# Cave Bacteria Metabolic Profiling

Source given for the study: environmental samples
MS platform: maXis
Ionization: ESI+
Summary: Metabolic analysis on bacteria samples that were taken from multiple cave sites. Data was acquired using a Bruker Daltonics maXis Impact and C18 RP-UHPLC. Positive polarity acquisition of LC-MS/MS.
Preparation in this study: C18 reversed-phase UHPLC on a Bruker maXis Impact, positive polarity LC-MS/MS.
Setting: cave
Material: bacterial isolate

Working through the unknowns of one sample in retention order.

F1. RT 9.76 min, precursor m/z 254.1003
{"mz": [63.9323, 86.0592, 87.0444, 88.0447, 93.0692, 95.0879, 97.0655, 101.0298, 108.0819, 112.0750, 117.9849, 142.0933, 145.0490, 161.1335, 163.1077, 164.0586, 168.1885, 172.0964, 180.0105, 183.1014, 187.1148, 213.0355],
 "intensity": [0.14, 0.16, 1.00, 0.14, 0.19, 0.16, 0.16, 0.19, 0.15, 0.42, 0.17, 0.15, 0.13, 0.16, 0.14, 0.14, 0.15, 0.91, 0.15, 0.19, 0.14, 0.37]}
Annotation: Tentative composition C10H17NNaO5+.
Possible structures for C10H17NO5 [M+Na]+ (probability): 2-[acetyl(2-acetyloxyethyl)amino]ethyl acetate, CC(=O)OCCN(CCOC(C)=O)C(C)=O, p=0.38; something else, p=0.62

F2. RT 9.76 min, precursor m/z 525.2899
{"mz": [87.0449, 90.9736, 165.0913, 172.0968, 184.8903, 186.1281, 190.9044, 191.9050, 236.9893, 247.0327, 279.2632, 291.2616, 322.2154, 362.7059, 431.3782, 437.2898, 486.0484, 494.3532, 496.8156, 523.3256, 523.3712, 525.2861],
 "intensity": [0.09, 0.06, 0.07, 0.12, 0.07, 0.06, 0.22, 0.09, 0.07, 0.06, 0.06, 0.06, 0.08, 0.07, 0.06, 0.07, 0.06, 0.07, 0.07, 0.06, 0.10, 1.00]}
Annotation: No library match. No confident formula. Low-mass fragments fit 87.0449 C4H7O2+.

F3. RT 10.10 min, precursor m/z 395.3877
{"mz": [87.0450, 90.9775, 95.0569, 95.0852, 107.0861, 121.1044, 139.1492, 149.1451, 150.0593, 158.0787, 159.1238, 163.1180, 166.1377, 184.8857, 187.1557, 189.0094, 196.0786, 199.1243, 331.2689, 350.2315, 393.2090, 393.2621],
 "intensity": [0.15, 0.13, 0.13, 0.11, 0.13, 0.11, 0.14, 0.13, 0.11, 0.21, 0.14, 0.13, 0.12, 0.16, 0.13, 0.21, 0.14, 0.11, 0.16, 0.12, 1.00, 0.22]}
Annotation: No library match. No confident formula. Low-mass fragments fit 139.1492 C10H19+, 87.0450 C4H7O2+.
